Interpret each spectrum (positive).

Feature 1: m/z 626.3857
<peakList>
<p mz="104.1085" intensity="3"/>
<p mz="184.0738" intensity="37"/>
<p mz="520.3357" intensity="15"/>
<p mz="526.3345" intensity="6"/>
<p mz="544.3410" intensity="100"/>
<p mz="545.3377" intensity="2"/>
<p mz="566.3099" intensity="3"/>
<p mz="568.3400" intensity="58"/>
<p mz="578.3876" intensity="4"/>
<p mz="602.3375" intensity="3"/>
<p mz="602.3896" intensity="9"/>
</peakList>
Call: Tentative formulas, best first: C40H52NO5+, score 0.34. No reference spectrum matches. Observed at 73 s.

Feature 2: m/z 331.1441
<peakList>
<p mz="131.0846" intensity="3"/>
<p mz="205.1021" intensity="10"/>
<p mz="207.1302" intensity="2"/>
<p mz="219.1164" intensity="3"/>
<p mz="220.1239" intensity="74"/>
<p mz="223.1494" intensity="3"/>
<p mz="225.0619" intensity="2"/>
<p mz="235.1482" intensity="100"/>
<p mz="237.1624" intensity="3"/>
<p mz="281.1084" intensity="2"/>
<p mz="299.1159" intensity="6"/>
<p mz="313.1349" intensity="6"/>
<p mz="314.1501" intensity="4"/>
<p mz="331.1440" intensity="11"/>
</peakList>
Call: Tentative formulas, best first: C21H19N2O2+, score 0.80. The first would be C21H18N2O2 as [M+H]+. Under C21H19N2O2+: peaks explained: 313.1349 C21H17N2O+, 235.1482 C18H19+, 205.1021 C16H13+. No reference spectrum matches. Observed at 116 s.

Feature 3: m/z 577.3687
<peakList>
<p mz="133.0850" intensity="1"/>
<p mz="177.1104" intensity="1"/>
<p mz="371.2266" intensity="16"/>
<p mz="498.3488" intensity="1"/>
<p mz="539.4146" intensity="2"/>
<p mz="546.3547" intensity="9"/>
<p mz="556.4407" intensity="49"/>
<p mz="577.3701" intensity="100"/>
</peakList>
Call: Best ion formula, uncertain: C28H58KO9+. This ion alone may not settle the call. Observed at 96 s.

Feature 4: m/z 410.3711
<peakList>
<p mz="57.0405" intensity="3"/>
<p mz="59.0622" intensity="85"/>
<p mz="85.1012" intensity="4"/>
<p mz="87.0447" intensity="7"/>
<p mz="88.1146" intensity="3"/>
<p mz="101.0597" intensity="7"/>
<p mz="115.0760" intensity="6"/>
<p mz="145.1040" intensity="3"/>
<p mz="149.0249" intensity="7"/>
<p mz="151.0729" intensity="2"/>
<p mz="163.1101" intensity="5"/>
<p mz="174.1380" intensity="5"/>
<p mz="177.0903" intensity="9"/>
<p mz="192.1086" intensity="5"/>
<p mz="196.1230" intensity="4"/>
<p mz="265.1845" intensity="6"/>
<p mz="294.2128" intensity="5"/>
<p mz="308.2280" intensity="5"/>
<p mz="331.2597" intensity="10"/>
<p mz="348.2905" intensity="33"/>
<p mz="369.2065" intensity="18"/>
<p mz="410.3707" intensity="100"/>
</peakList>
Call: Low-mass fragments fit 115.0760 C6H11O2+, 87.0447 C4H7O2+. No confident formula. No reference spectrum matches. Observed at 124 s.

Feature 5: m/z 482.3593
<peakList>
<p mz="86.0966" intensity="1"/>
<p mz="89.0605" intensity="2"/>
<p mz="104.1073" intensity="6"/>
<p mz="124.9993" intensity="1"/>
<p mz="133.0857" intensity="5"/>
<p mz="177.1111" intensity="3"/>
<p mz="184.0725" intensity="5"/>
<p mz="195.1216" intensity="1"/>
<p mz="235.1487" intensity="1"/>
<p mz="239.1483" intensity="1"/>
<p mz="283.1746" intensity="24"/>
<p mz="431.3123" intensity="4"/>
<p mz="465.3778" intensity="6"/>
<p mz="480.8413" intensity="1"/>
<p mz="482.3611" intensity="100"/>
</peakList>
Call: Best ion formula, uncertain: C24H53NO6P+. Observed at 119 s.

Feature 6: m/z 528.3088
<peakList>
<p mz="124.9993" intensity="4" label="C2H6O4P+"/>
<p mz="184.0734" intensity="100" label="C5H15NO4P+"/>
<p mz="387.2877" intensity="58" label="C25H39O3+"/>
<p mz="504.3447" intensity="7"/>
<p mz="510.3001" intensity="6" label="C27H45NO6P+ (H2O lost)"/>
<p mz="522.3553" intensity="63"/>
<p mz="528.3077" intensity="57" label="C27H47NO7P+ (precursor)"/>
</peakList>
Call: Best ion formula, uncertain: C27H47NO7P+. Estimated probability 0.76. Observed at 96 s.

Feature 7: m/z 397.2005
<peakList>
<p mz="119.0854" intensity="74" label="C9H11+"/>
<p mz="133.0646" intensity="10" label="C9H9O+"/>
<p mz="135.0798" intensity="6" label="C9H11O+"/>
<p mz="207.1009" intensity="3"/>
<p mz="263.1270" intensity="24" label="C15H19O4+"/>
<p mz="337.2964" intensity="2"/>
<p mz="352.3313" intensity="3"/>
<p mz="379.3039" intensity="2"/>
<p mz="397.2018" intensity="100" label="C24H29O5+ (precursor)"/>
</peakList>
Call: Composition C24H29O5+; not identified further. Estimated probability 0.94. Observed at 171 s.
Candidates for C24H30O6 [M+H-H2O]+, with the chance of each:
  Dimethyldibenzylidene sorbitol, Cc1ccc(C2OC3COC(c4ccc(C)c(C)c4)OC3C(C(O)CO)O2)cc1C: 0.21
  Cc1ccc(C)c(C2OC3COC(c4cc(C)ccc4C)OC3C(C(O)CO)O2)c1: 0.04
  something else: 0.75

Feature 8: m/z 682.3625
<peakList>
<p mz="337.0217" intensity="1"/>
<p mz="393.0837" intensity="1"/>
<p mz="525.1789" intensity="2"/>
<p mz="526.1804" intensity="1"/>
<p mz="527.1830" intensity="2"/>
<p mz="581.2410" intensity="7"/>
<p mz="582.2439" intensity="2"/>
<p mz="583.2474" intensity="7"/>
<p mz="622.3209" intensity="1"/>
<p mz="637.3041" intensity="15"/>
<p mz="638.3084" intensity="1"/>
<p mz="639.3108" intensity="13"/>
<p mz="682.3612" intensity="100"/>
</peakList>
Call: Mass differences fit C2H7N to 637.3041. Tentative formulas, best first: C35H56NO10S+, score 0.29. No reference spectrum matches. Observed at 160 s.

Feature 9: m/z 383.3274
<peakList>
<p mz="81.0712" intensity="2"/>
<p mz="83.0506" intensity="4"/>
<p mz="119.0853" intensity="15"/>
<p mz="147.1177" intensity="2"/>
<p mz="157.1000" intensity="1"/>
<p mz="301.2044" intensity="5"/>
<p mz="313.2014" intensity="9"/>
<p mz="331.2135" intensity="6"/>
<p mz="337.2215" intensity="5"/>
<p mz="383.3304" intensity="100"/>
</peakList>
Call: Low-mass fragments fit 147.1177 C11H15+, 119.0853 C9H11+. No confident formula. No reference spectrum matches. Observed at 133 s.

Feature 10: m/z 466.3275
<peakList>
<p mz="155.0116" intensity="1"/>
<p mz="227.0450" intensity="1"/>
<p mz="239.1470" intensity="5"/>
<p mz="294.3149" intensity="33" label="C20H40N+"/>
<p mz="312.3271" intensity="16" label="C20H42NO+"/>
<p mz="321.2115" intensity="2"/>
<p mz="339.2197" intensity="12"/>
<p mz="353.2352" intensity="2"/>
<p mz="357.2298" intensity="4"/>
<p mz="362.2324" intensity="2"/>
<p mz="381.2605" intensity="2"/>
<p mz="381.2775" intensity="2" label="C19H42O5P+ (C4H7NO lost)"/>
<p mz="392.2998" intensity="3"/>
<p mz="395.2473" intensity="7"/>
<p mz="414.2715" intensity="1"/>
<p mz="431.0845" intensity="1"/>
<p mz="448.3183" intensity="12" label="C23H47NO5P+ (H2O lost)"/>
<p mz="449.3700" intensity="1"/>
<p mz="449.3925" intensity="2"/>
<p mz="455.2669" intensity="12"/>
<p mz="455.3072" intensity="1"/>
<p mz="466.3281" intensity="100" label="C23H49NO6P+ (precursor)"/>
</peakList>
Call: C23H49NO6P+; most likely C23H48NO6P as [M+H]+. No structure assigned. This scan alone may not settle the call. Estimated probability 0.82. Observed at 177 s.

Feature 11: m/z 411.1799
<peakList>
<p mz="149.0233" intensity="100" label="C8H5O3+"/>
<p mz="167.0330" intensity="21" label="C8H7O4+"/>
<p mz="191.0686" intensity="10"/>
<p mz="284.2936" intensity="2"/>
<p mz="379.2824" intensity="29"/>
<p mz="383.2657" intensity="11"/>
<p mz="383.3099" intensity="2"/>
<p mz="383.3303" intensity="33"/>
<p mz="391.2823" intensity="24"/>
</peakList>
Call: C24H27O6+; most likely C24H26O6 as [M+H]+. No structure assigned. Estimated probability 0.71. Observed at 183 s.
Candidates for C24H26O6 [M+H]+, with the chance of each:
  CC(=CCc1c(O)ccc(C(=O)C=Cc2ccc(O)cc2)c1O)CCC1OCCO1: 0.38
  something else: 0.62

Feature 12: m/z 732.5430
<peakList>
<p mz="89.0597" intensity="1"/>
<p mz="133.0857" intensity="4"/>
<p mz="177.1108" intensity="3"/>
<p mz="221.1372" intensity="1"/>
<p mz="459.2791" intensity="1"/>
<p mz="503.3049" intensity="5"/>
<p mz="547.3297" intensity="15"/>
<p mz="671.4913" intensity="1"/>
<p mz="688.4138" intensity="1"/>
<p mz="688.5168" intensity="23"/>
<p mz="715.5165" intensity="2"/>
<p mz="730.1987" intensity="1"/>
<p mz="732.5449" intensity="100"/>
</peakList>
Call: Best ion formula, uncertain: C36H78NO13+. This scan alone may not settle the call. Observed at 87 s.

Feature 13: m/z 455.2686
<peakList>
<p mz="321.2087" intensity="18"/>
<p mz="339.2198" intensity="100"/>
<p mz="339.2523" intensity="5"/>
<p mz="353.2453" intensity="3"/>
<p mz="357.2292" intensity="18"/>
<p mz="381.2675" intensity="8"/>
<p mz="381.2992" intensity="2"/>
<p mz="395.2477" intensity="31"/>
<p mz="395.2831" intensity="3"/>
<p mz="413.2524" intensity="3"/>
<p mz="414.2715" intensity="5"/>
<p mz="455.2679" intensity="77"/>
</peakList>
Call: Mass differences fit C2H4O2 to 395.2477. Tentative formulas, best first: C22H39N4O4S+, score 0.11. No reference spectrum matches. Observed at 177 s.

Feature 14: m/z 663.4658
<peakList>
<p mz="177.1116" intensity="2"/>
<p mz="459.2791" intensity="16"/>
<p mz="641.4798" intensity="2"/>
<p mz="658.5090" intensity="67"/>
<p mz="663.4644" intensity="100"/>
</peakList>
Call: Best ion formula, uncertain: C33H68NaO11+. This ion alone may not settle the call. Observed at 112 s.

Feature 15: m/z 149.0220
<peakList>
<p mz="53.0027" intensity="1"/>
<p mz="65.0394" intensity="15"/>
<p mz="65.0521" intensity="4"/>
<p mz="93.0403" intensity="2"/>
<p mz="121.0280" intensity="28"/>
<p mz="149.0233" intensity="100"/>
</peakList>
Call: Mass differences fit CO to 121.0280. Low-mass fragments fit 65.0394 C5H5+. No confident formula. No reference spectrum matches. Observed at 70 s.

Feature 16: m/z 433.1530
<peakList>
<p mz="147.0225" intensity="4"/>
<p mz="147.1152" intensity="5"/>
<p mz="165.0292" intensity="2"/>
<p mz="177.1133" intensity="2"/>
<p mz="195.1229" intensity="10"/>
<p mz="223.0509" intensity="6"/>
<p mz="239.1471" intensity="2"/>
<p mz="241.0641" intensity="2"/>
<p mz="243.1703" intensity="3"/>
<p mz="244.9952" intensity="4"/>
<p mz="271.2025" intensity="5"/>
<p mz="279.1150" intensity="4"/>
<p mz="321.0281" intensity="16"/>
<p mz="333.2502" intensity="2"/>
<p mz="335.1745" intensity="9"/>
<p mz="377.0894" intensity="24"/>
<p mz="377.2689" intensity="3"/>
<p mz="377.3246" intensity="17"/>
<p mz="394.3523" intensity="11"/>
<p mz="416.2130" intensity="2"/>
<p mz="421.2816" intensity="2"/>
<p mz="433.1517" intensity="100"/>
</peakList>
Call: Mass differences fit C4H8 to 377.0894, H3PO4 to 335.1745. No confident formula. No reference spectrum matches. Observed at 131 s.

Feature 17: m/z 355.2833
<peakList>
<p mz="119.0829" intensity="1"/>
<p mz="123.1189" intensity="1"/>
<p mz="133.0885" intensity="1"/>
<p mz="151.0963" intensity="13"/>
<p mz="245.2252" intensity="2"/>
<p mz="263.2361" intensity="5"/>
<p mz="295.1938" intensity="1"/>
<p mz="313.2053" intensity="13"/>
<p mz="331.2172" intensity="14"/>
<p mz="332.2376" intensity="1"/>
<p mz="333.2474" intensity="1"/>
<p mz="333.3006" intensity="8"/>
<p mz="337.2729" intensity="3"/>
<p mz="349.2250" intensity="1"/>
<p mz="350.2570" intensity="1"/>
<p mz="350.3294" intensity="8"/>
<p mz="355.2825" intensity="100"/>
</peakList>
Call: Best ion formula, uncertain: C19H40NaO4+. Observed at 136 s.

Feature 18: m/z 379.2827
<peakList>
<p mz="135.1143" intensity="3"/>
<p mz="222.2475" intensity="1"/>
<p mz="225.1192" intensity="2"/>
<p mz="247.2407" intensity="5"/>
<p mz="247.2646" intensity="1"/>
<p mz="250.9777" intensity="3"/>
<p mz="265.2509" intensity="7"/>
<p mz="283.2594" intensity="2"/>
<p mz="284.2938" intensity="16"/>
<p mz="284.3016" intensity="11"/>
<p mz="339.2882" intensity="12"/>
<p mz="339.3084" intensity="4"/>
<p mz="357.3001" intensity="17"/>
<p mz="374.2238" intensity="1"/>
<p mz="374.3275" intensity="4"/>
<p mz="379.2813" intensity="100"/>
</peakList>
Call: Composition C21H40NaO4+; not identified further. This ion alone may not settle the call. Observed at 182 s.

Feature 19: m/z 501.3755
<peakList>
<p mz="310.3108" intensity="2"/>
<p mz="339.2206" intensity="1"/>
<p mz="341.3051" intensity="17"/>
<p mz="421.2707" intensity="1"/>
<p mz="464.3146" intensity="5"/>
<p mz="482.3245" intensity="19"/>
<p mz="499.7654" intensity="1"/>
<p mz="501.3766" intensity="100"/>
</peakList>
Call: Best ion formula, uncertain: C26H54NaO7+. This scan alone may not settle the call. Observed at 152 s.

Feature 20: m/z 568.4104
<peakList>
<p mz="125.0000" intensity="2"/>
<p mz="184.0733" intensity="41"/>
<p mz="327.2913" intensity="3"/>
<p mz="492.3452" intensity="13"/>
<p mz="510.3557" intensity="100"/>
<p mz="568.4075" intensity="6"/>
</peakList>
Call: Tentative formulas, best first: C34H54N3O4+, score 0.10. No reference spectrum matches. Observed at 125 s.

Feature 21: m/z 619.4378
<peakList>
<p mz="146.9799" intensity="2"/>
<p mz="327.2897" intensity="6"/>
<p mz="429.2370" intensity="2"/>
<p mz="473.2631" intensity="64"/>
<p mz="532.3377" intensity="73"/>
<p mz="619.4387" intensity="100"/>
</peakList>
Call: Best ion formula, uncertain: C31H64NaO10+. This ion alone may not settle the call. Much of the strong signal is not assigned to this ion. Observed at 120 s.

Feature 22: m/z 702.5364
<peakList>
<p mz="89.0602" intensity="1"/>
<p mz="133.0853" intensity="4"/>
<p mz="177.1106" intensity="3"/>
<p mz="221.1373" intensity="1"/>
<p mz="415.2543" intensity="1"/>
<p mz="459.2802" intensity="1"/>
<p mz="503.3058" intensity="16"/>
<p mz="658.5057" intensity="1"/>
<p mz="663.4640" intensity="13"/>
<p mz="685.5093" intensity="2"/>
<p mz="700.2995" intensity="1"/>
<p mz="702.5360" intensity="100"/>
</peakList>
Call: Mass differences fit NH3 to 685.5093. Low-mass fragments fit 89.0602 C4H9O2+. No confident formula. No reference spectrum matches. Observed at 112 s.

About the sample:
Source: Mus musculus
Material: plasma
Time: 10 months
Treatment: maternal Western high-fat diet, no BPA
Data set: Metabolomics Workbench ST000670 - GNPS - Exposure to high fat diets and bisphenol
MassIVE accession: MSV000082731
